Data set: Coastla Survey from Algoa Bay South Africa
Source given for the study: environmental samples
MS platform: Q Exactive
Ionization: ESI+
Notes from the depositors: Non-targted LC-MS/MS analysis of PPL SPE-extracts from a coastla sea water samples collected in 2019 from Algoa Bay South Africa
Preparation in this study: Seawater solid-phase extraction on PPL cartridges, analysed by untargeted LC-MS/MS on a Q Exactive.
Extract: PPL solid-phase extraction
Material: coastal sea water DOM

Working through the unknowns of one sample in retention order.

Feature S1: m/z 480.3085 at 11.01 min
major (> 50 %): 129.0467 [C7H10Cl+]	185.1092 [C11H18Cl+]	149.1325 [C11H17+]. moderate (10–50 %): 93.0704 [C7H9+]	81.0705 [C6H9+]	145.0859 [C7H13O3+]	107.0859 [C8H11+]	121.1013 [C9H13+]. minor (≤ 10 %): 207.1743 [C14H23O+]	95.0860 [C7H11+]	143.0621 [C8H12Cl+]	301.1925 [C17H30ClO2+]	243.1515 [C14H24ClO+]	123.1170 [C9H15+].
Annotation: C24H47ClNO6+; most likely C24H43ClO6 as [M+NH4]+. No structure assigned. Confidence 0.82.

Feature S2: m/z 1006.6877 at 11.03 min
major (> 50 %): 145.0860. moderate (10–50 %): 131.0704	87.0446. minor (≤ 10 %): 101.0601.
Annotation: Small ions: 145.0860 C7H13O3+, 131.0704 C6H11O3+, 101.0601 C5H9O2+, 87.0446 C4H7O2+. No confident formula. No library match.

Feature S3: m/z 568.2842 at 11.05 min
major (> 50 %): 172.9960 [C7H10Br+]	229.0585 [C11H18Br+]	149.1325 [C11H17+]. moderate (10–50 %): 93.0703 [C7H9+]	173.1172 [C9H17O3+]	119.0705 [C5H11O3+]	131.0703 [C6H11O3+]	87.0810 [C5H11O+]	81.0705 [C6H9+]	107.0859 [C8H11+]. minor (≤ 10 %): 121.1014 [C9H13+]	95.0859 [C7H11+]	187.0116 [C8H12Br+]	91.0758 [C4H11O2+].
Annotation: Ion formula probably C26H51BrNO7+. Confidence 0.75.

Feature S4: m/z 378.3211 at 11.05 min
major (> 50 %): 117.0548 [C5H9O3+]. moderate (10–50 %): 179.0914 [C7H15O5+]	85.1017 [C6H13+]. minor (≤ 10 %): 87.0446 [C4H7O2+]	107.0706 [C4H11O3+]	301.2164	89.0602	119.0705	361.2939.
Annotation: [M+NH4]+ of C20H40O5; a weak lead is methyl 2-[2-(2-tridecoxyethoxy)ethoxy]acetate, CCCCCCCCCCCCCOCCOCCOCC(=O)OC or something close to it. Confidence 0.54.
Chance of each structure for C20H40O5 [M+NH4]+: methyl 2-[2-(2-tridecoxyethoxy)ethoxy]acetate, CCCCCCCCCCCCCOCCOCCOCC(=O)OC 54%; other 46%

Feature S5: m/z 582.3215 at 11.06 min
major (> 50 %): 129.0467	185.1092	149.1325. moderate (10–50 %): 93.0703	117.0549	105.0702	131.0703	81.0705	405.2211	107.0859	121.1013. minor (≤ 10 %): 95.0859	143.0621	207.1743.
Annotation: Small ions: 149.1325 C11H17+, 131.0703 C6H11O3+, 121.1013 C9H13+, 117.0549 C5H9O3+, 107.0859 C8H11+, 105.0702 C8H9+, 95.0859 C7H11+, 93.0703 C7H9+. No confident formula. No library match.

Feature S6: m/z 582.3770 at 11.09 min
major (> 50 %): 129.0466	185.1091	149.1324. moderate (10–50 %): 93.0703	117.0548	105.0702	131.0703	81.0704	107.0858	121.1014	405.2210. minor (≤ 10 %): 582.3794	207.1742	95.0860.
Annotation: Tentative formulas, best first: C28H57NO9P+ 0.53. Top candidate: [M+H]+ of C28H56NO9P. Assuming C28H57NO9P+: fragments: 207.1742 C14H23O+, 149.1324 C11H17+, 131.0703 C6H11O3+, 121.1014 C9H13+, 117.0548 C5H9O3+, 107.0858 C8H11+, 105.0702 C8H9+, 95.0860 C7H11+, 93.0703 C7H9+, 81.0704 C6H9+. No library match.

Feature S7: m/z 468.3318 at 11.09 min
major (> 50 %): 359.2583 [C23H35O3+]	327.2319	117.0549 [C5H9O3+]	369.2416	401.2671	341.2480 [C23H33O2+]	387.2523	249.1477. moderate (10–50 %): 288.2447 [C20H32O+•]	149.1324 [C11H17+]	135.1168 [C10H15+]	305.2105	309.2211	259.2055 [C18H27O+].
Annotation: C26H46NO6+; most likely C26H42O6 as [M+NH4]+. No structure assigned. Confidence 0.72.

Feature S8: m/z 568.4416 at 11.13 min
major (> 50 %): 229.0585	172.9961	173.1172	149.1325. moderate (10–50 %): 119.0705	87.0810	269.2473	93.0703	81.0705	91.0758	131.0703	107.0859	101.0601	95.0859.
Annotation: Small ions: 173.1172 C9H17O3+, 149.1325 C11H17+, 131.0703 C6H11O3+, 119.0705 C5H11O3+, 107.0859 C8H11+, 101.0601 C5H9O2+, 95.0859 C7H11+, 93.0703 C7H9+, 91.0758 C4H11O2+, 87.0810 C5H11O+. No confident formula. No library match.

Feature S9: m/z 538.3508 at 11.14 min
major (> 50 %): 129.0467	185.1092	149.1325 [C11H17+]	117.0548 [C5H9O3+]. moderate (10–50 %): 93.0703 [C7H9+]	255.2319 [C16H31O2+]	145.0859 [C7H13O3+]	81.0705 [C6H9+]	107.0858 [C8H11+]	121.1014 [C9H13+]	95.0860 [C7H11+]	105.0702 [C8H9+]. minor (≤ 10 %): 207.1741 [C14H23O+]	538.3541 [precursor].
Annotation: Ion formula probably C33H48NO5+. This ion alone may not settle the call. Confidence 0.70.

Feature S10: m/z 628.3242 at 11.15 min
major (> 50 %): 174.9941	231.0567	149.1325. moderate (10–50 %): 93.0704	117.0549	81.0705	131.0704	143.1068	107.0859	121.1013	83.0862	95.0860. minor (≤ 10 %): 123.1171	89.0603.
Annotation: Tentative formulas, best first: C31H51NO10P+ 0.66. Top candidate: [M+H]+ of C31H50NO10P. Assuming C31H51NO10P+: peaks explained: 149.1325 C11H17+, 143.1068 C8H15O2+, 131.0704 C6H11O3+, 123.1171 C9H15+, 121.1013 C9H13+, 117.0549 C5H9O3+, 107.0859 C8H11+, 95.0860 C7H11+, 93.0704 C7H9+, 89.0603 C4H9O2+, 83.0862 C6H11+, 81.0705 C6H9+. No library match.

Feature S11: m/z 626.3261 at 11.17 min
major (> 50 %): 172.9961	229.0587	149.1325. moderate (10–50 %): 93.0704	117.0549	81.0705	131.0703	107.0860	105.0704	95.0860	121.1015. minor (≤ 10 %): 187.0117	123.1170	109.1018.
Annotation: Small ions: 149.1325 C11H17+, 131.0703 C6H11O3+, 123.1170 C9H15+, 121.1015 C9H13+, 117.0549 C5H9O3+, 109.1018 C8H13+, 107.0860 C8H11+, 105.0704 C8H9+, 95.0860 C7H11+, 93.0704 C7H9+. No confident formula. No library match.

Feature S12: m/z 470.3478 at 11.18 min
major (> 50 %): 361.2737 [C23H37O3+]	329.2473	389.2686 [C24H37O4+ (C2H11NO2 lost)]	371.2572	343.2629 [C23H35O2+]. moderate (10–50 %): 403.2834	117.0549 [C5H9O3+]	95.0860 [C7H11+]	311.2369	109.1015 [C8H13+]	439.3045	135.1169 [C10H15+]	357.2421 [C23H33O3+]	339.2314 [C23H31O2+].
Annotation: Ion formula probably C26H48NO6+. This ion alone may not settle the call. Confidence 0.69.

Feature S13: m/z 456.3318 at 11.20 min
major (> 50 %): 117.0549 [C5H9O3+]	347.2593 [C22H35O3+]	315.2322. moderate (10–50 %): 95.0860 [C7H11+]	357.2415	109.1015 [C8H13+]	425.2895 [C24H41O6+ (CH5N lost)]	121.1014 [C9H13+]	375.2517	81.0705 [C6H9+]	329.2488 [C22H33O2+]	107.0859 [C8H11+]	135.1169 [C10H15+]	407.2623.
Annotation: C25H46NO6+; most likely C25H42O6 as [M+NH4]+. No structure assigned. Confidence 0.72.

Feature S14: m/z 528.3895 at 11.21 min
major (> 50 %): 117.0549 [C5H9O3+]. moderate (10–50 %): 149.0962 [C10H13O+]	177.1273 [C12H17O+]	205.1586 [C14H21O+]	161.0812 [C7H13O4+]	121.0651 [C8H9O+]. minor (≤ 10 %): 277.2160 [C18H29O2+]	191.1432 [C13H19O+]	163.1118 [C11H15O+]	131.0704 [C6H11O3+]	145.0860 [C7H13O3+]	233.1906 [C16H25O+]	147.0805 [C10H11O+]	95.0860 [C7H11+].
Annotation: C29H54NO7+; most likely C29H50O7 as [M+NH4]+. No structure assigned. Confidence 0.82.

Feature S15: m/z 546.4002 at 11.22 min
major (> 50 %): 93.0704 [C7H9+]	149.1325 [C11H17+]. moderate (10–50 %): 107.0859 [C8H11+]	121.1014 [C9H13+]	147.1168 [C11H15+]	189.1637 [C14H21+]	81.0705 [C6H9+]	131.0704 [C6H11O3+]	91.0547 [C7H7+]	95.0860 [C7H11+]	133.1012 [C10H13+]. minor (≤ 10 %): 105.0703 [C8H9+]	119.0857 [C9H11+]	113.0963 [C7H13O+].
Annotation: Ion formula probably C29H56NO8+. Confidence 0.67.

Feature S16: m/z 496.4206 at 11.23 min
major (> 50 %): 89.0602	133.0860. moderate (10–50 %): 117.0549 [C5H9O3+]	85.1017 [C6H13+]	283.1751 [C12H27O7+]	177.1124	479.3935 [C26H55O7+ (NH3 lost)]	83.0861 [C6H11+]	95.0860 [C7H11+]	429.2985	143.1067 [C8H15O2+]	397.2733. minor (≤ 10 %): 109.1015 [C8H13+]	107.0858 [C8H11+].
Annotation: Ion formula probably C26H58NO7+. Confidence 0.61.
Chance of each structure for C26H54O7 [M+NH4]+: 3,6,9,12,15,18-Hexaoxadotriacontan-1-ol, CCCCCCCCCCCCCCOCCOCCOCCOCCOCCOCCO 20%; other 80%

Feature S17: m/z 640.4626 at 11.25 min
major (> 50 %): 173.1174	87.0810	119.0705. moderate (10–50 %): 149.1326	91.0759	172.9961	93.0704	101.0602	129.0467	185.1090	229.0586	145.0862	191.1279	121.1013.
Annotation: Small ions: 173.1174 C9H17O3+, 149.1326 C11H17+, 145.0862 C7H13O3+, 121.1013 C9H13+, 119.0705 C5H11O3+, 101.0602 C5H9O2+, 93.0704 C7H9+, 91.0759 C4H11O2+. No confident formula. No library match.

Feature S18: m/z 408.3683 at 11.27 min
major (> 50 %): 89.0602. moderate (10–50 %): 133.0860	195.1227 [C8H19O5+]	391.3417 [C22H47O5+ (NH3 lost)]	85.1017 [C6H13+]. minor (≤ 10 %): 177.1121	151.0965 [C6H15O4+]	107.0705 [C4H11O3+]	83.0861 [C6H11+]	97.1016	285.2787.
Annotation: [M+NH4]+ of C22H46O5; a weak lead is 2-[2-[2-(2-tetradecoxyethoxy)ethoxy]ethoxy]ethanol, CCCCCCCCCCCCCCOCCOCCOCCOCCO or something close to it. Confidence 0.68.
Chance of each structure for C22H46O5 [M+NH4]+: 2-[2-[2-(2-tetradecoxyethoxy)ethoxy]ethoxy]ethanol, CCCCCCCCCCCCCCOCCOCCOCCOCCO 68%; other 32%

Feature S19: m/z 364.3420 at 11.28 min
major (> 50 %): 89.0602	151.0965 [C6H15O4+]. moderate (10–50 %): 133.0860	347.3158 [C20H43O4+ (NH3 lost)]	85.1018 [C6H13+]. minor (≤ 10 %): 107.0706 [C4H11O3+]	97.1017.
Annotation: [M+NH4]+ of C20H42O4; a weak lead is 2-[2-(2-tetradecoxyethoxy)ethoxy]ethanol, CCCCCCCCCCCCCCOCCOCCOCCO or something close to it. Confidence 0.61.
Chance of each structure for C20H42O4 [M+NH4]+: 2-[2-(2-tetradecoxyethoxy)ethoxy]ethanol, CCCCCCCCCCCCCCOCCOCCOCCO 61%; other 39%

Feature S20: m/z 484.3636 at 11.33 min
major (> 50 %): 375.2893 [C24H39O3+]	343.2631	117.0549 [C5H9O3+]	403.2838 [C25H39O4+ (C2H11NO2 lost)]	385.2722	95.0860 [C7H11+]. moderate (10–50 %): 417.2985	109.1015 [C8H13+]	371.2582 [C24H35O3+]	81.0705 [C6H9+]	357.2785 [C24H37O2+]	325.2530	353.2473 [C24H33O2+]	135.1169 [C10H15+].
Annotation: C27H50NO6+; most likely C27H46O6 as [M+NH4]+. No structure assigned. A better scan would help confirm this. Confidence 0.86.

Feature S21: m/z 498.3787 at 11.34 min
major (> 50 %): 117.0549 [C5H9O3+]	145.0860 [C7H13O3+]	399.2891 [C26H39O3+ (C2H13NO3 lost)]. moderate (10–50 %): 109.1015 [C8H13+]	431.3143	95.0861 [C7H11+]	389.3052 [C25H41O3+]	357.2782	81.0704 [C6H9+]	417.2984	107.0858 [C8H11+]	121.1015 [C9H13+]	135.1170 [C10H15+]	147.1169 [C11H15+].
Annotation: Ion formula probably C28H52NO6+. Confidence 0.75.

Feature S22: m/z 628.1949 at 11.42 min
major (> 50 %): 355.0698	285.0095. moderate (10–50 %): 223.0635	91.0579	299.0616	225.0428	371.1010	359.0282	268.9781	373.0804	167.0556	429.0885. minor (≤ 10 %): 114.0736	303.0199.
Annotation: Reads as siloxane background ion. Confidence 0.95.

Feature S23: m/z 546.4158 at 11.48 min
major (> 50 %): 175.1118 [C12H15O+]	237.1849 [C15H25O2+]	105.0703 [C8H9+]. moderate (10–50 %): 133.1013 [C10H13+]	219.1742 [C15H23O+]	95.0861 [C7H11+]	157.1012 [C12H13+]	135.1171 [C10H15+]	109.1014 [C8H13+]	121.1015 [C9H13+]	151.1121 [C10H15O+]	93.0704 [C7H9+]	107.0858 [C8H11+]	159.1169 [C12H15+].
Annotation: C33H56NO5+; most likely C33H52O5 as [M+NH4]+. No structure assigned. Confidence 0.82.

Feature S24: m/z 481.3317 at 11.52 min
major (> 50 %): 481.3333 [precursor]	95.0860 [C7H11+]	109.1016 [C8H13+]. moderate (10–50 %): 449.3103	121.1014 [C9H13+]	119.0858 [C9H11+]	133.1012 [C10H13+]	135.1172 [C10H15+]	81.0706 [C6H9+]	195.1225	107.0858 [C8H11+]	147.1172 [C11H15+]	89.0603	123.1166 [C9H15+].
Annotation: Ion formula probably C31H45O4+. This ion alone may not settle the call. Confidence 0.67.

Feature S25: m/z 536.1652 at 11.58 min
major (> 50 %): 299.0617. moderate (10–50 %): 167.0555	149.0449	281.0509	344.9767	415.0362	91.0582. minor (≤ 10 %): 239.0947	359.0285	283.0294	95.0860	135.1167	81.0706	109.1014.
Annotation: Small ions: 149.0449 C5H9O5+, 135.1167 C10H15+, 109.1014 C8H13+, 95.0860 C7H11+. No confident formula. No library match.

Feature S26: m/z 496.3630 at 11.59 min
major (> 50 %): 387.2889 [C25H39O3+]	95.0860 [C7H11+]	355.2629	109.1016 [C8H13+]	135.1169 [C10H15+]	121.1015 [C9H13+]	81.0705 [C6H9+]	107.0860 [C8H11+]	149.1324 [C11H17+]. moderate (10–50 %): 123.1170 [C9H15+]	133.1012 [C10H13+]	147.1167 [C11H15+]	93.0705 [C7H9+]	415.2746.
Annotation: C28H50NO6+; most likely C28H46O6 as [M+NH4]+. No structure assigned. Confidence 0.86.

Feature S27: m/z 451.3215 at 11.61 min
major (> 50 %): 451.3239 [precursor]	377.2835 [C27H37O+ (C3H6O2 lost)]	419.3008	95.0860 [C7H11+]. moderate (10–50 %): 109.1015 [C8H13+]	107.0859 [C8H11+]	81.0705 [C6H9+]	133.1011 [C10H13+]	119.0860 [C9H11+]	121.1015 [C9H13+]	123.1172 [C9H15+]	135.1171 [C10H15+]	93.0703 [C7H9+]	159.1168 [C12H15+].
Annotation: Ion formula probably C30H43O3+. Confidence 0.82.

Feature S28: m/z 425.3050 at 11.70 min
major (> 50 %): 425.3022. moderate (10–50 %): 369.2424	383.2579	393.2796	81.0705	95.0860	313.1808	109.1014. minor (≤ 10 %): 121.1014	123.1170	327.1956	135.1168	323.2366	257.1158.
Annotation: Losses from the precursor: CH4O to 393.2796, C3H6 to 383.2579, C4H8 to 369.2424. Tentative formulas, best first: C28H41O3+ 0.82. Assuming C28H41O3+: peaks explained: 393.2796 C27H37O2+, 383.2579 C25H35O3+, 369.2424 C24H33O3+, 327.1956 C21H27O3+, 323.2366 C23H31O+, 313.1808 C20H25O3+, 135.1168 C10H15+, 123.1170 C9H15+, 121.1014 C9H13+, 109.1014 C8H13+, 95.0860 C7H11+, 81.0705 C6H9+. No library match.

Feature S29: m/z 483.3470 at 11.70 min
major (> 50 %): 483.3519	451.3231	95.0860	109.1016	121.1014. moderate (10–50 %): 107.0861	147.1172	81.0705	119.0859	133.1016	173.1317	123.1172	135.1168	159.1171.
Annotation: Small ions: 159.1171 C12H15+, 147.1172 C11H15+, 135.1168 C10H15+, 133.1016 C10H13+, 123.1172 C9H15+, 121.1014 C9H13+, 119.0859 C9H11+, 109.1016 C8H13+, 107.0861 C8H11+, 95.0860 C7H11+. No confident formula. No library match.
